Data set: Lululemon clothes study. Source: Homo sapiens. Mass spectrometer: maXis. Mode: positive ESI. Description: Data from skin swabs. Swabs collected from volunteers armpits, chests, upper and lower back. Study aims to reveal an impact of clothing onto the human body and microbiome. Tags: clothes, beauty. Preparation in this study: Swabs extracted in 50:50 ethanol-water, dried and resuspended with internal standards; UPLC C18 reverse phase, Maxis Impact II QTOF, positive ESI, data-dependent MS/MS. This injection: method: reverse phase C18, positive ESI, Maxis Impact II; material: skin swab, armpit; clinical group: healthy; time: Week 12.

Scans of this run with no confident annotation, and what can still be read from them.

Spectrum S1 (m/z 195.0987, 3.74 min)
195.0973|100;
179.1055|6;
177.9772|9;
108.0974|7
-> Best ion formula, uncertain: C9H16NaO3+. This scan alone may not settle the call.

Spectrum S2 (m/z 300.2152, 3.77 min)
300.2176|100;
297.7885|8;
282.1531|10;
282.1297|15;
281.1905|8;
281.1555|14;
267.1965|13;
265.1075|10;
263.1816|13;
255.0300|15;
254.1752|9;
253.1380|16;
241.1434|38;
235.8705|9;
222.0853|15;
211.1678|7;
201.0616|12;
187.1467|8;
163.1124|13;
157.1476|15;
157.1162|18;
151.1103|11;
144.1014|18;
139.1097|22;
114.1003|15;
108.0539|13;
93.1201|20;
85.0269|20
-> Best ion formula, uncertain: C16H30NO4+. This scan alone may not settle the call.

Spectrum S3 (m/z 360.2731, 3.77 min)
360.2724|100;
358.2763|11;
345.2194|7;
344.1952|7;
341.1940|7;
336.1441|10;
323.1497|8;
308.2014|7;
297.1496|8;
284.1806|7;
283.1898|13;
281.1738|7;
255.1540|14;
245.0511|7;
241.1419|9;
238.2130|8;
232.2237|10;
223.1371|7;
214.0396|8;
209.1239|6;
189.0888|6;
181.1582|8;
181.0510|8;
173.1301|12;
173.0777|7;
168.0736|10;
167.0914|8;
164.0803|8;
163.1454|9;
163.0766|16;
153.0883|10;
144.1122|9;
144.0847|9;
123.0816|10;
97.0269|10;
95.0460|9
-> Composition C19H38NO5+; not identified further. This scan alone may not settle the call.

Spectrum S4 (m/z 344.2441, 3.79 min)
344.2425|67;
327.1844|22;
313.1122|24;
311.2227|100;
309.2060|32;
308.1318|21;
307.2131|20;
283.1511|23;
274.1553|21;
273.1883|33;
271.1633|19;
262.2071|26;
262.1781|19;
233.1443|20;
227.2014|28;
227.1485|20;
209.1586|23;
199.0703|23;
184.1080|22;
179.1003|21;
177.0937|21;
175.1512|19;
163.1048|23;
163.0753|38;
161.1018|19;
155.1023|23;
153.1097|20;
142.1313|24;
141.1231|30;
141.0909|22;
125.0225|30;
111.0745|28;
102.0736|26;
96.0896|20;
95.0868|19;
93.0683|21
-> Best ion formula, uncertain: C18H34NO5+. This scan alone may not settle the call. Some main peaks are unassigned, so the spectrum may be mixed.

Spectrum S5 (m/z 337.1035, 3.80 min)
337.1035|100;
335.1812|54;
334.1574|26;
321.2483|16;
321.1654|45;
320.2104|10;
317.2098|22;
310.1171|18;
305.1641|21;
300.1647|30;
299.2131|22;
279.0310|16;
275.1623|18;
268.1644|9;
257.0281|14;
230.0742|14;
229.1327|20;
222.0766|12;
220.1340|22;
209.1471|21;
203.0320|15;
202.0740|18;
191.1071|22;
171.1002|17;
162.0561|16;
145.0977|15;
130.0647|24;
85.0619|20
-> Best ion formula, uncertain: C18H18NaO5+. This ion alone may not settle the call. Some main peaks are unassigned, so the spectrum may be mixed.

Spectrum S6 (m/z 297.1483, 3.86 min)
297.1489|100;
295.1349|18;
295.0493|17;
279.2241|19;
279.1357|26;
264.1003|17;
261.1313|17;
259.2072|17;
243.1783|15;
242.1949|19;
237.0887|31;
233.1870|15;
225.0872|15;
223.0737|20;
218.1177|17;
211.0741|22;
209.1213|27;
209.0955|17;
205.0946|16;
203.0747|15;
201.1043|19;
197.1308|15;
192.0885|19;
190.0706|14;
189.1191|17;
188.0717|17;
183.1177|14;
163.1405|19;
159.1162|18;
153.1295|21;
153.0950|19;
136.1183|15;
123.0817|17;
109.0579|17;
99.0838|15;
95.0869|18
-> Best ion formula, uncertain: C19H21O3+. Some main peaks are unassigned, so the spectrum may be mixed.

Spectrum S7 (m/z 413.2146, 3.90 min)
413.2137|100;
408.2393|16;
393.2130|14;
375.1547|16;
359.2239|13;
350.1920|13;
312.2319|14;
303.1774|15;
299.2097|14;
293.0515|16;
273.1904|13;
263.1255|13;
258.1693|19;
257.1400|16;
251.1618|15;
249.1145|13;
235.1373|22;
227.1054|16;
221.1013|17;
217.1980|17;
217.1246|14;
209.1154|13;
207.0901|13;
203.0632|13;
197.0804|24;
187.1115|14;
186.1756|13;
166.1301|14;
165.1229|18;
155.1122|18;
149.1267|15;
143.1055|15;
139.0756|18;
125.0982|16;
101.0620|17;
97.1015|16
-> Composition C19H34NaO8+; not identified further. This ion alone may not settle the call.

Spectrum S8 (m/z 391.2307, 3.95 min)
389.2556|12;
383.6886|11;
381.6589|13;
374.2233|15;
373.2226|100 C20H31F2O4+ (loss of H2O);
366.1258|13;
363.1520|11;
359.2476|11;
355.2082|15 C20H29F2O3+ (loss of 2 H2O);
325.1902|10;
323.0855|9;
315.1417|10;
302.1068|10;
296.1174|10;
281.1373|11;
279.2672|10;
251.2007|15;
245.1377|36;
231.1629|15;
231.1225|10 C11H19O5+;
227.1234|10 C13H17F2O+;
217.1440|13 C11H21O4+;
217.1158|9;
203.1455|12;
203.1203|11;
202.1165|10;
201.0561|9;
190.1062|10;
189.1135|26 C9H17O4+;
167.1069|12;
157.0881|10;
155.1147|10;
129.0922|10 C7H13O2+;
125.0970|12 C8H13O+;
113.0516|13;
101.0560|11
-> [M+H]+ of C20H32F2O5; a weak lead is Lubiprostone, CCCCC(F)(F)C1(O)CCC2C(CC(=O)C2CCCCCCC(=O)O)O1 or something close to it. This scan alone may not settle the call. (p = 0.65).
Ranked candidates for C20H32F2O5 [M+H]+: Lubiprostone, CCCCC(F)(F)C1(O)CCC2C(CC(=O)C2CCCCCCC(=O)O)O1: 38%; something else: 62%

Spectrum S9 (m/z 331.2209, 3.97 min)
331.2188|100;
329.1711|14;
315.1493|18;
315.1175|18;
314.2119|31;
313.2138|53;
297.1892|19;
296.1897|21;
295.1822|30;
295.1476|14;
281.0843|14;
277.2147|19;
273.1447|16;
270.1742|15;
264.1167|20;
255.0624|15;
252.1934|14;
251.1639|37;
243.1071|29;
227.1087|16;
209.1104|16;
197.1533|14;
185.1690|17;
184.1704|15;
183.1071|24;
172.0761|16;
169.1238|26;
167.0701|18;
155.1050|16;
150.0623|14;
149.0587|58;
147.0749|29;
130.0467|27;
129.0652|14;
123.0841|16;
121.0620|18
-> Composition C16H31N2O5+; not identified further. This scan alone may not settle the call.

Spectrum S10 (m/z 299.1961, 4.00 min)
299.1960|100 precursor;
297.1642|10;
291.1256|7;
282.1762|34;
281.1829|11 C15H25N2O3+ (loss of H2O);
280.1870|6;
265.1536|10 C14H21N2O3+ (loss of CH6O);
263.2050|9;
263.1695|8;
253.1736|7;
252.1740|11;
247.1669|10 C11H23N2O4+ (loss of C4H4);
237.1718|12;
227.0908|11;
221.1224|10;
219.1428|12;
208.1780|14;
177.0517|7;
170.1770|7;
170.1562|10;
163.0467|11;
153.1267|19 C10H17O+;
148.0806|6;
147.1273|13;
147.0777|29 C5H11N2O3+;
135.0958|9;
131.0538|12;
130.0718|11;
130.0493|85 C5H8NO3+;
129.0642|25 C5H9N2O2+;
127.1067|9;
114.0900|12 C6H12NO+;
111.0768|10;
107.0876|12;
93.0656|10 C2H9N2O2+;
91.0906|9
-> C15H27N2O4+; most likely C15H26N2O4 as [M+H]+. No structure assigned. (p = 0.81)

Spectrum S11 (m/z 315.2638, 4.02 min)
315.2632|30 precursor;
213.2044|14;
212.2014|100 C13H26NO+
-> [M+H]+ of C17H34N2O3; best candidate, uncertain: 2-[3-(decanoylamino)propyl-dimethylazaniumyl]acetate, CCCCCCCCCC(=O)NCCC[N+](C)(C)CC(=O)[O-]. (p = 0.54).
Ranked candidates for C17H34N2O3 [M+H]+: 2-[3-(decanoylamino)propyl-dimethylazaniumyl]acetate, CCCCCCCCCC(=O)NCCC[N+](C)(C)CC(=O)[O-]: 54%; something else: 46%

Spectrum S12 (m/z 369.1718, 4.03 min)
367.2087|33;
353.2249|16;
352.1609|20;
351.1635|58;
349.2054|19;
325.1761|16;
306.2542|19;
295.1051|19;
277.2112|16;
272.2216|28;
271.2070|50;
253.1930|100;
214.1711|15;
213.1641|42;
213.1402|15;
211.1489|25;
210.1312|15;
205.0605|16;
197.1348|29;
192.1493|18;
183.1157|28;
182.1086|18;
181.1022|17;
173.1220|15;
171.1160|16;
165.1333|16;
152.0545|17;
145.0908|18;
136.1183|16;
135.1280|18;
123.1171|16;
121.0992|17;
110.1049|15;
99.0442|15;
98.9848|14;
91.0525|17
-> Composition C19H29O5S+; not identified further. Some main peaks are unassigned, so the spectrum may be mixed.

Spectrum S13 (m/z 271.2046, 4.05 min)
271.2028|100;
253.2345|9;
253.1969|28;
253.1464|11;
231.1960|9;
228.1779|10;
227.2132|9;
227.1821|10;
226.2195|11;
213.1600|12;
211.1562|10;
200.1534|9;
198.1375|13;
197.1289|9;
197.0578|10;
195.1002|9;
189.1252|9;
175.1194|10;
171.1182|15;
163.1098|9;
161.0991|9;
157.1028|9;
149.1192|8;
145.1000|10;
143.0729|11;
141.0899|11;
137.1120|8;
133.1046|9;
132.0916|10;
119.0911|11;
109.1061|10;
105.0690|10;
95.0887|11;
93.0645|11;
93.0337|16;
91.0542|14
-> Best ion formula, uncertain: C19H27O+.

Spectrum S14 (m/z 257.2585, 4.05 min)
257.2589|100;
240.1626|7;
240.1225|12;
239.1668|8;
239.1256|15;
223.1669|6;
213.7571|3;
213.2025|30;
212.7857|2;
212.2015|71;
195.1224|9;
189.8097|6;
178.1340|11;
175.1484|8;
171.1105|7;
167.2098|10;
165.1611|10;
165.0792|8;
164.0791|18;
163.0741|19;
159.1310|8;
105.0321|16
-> Composition C15H33N2O+; not identified further. This scan alone may not settle the call.

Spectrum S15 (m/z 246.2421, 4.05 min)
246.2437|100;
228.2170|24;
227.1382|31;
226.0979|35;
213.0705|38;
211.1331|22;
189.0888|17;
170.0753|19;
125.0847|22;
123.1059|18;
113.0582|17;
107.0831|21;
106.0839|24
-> Best ion formula, uncertain: C14H32NO2+. This scan alone may not settle the call. Some main peaks are unassigned, so the spectrum may be mixed.

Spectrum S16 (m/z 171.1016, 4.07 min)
171.1015|100 precursor;
155.1072|7;
153.0931|21;
135.0797|13 C9H11O+ (loss of 2 H2O);
127.0794|14;
125.0975|15 C8H13O+ (loss of CH2O2);
125.0759|17;
117.0699|9 C9H9+ (loss of 3 H2O);
115.0404|13 C5H7O3+ (loss of C4H8);
112.0462|11;
111.0765|6;
111.0429|11 C6H7O2+ (loss of C3H8O);
109.0998|16 C8H13+ (loss of CH2O3);
107.0856|41 C8H11+ (loss of CH2O2 + H2O);
101.0224|23 C4H5O3+ (loss of C5H10);
99.0679|14;
99.0430|33 C5H7O2+ (loss of C4H8O);
97.0952|15;
93.0725|8;
83.0843|10 C6H11+ (loss of C3H4O3);
83.0697|17
-> C9H15O3+; most likely C9H14O3 as [M+H]+. No structure assigned. (p = 0.78).
Ranked candidates for C9H14O3 [M+H]+: CC1CC2OC(=O)CC2C1CO: 5%; 5-methyl-3-(2-oxobutyl)-dihydrofuran-2-one, CCC(=O)CC1CC(C)OC1=O: 4%; 8-hydroxy-2,8-dimethyl-6-oxabicyclo[3.2.1]octan-7-one, CC1CCC2OC(=O)C1C2(C)O: 4%; something else: 87%
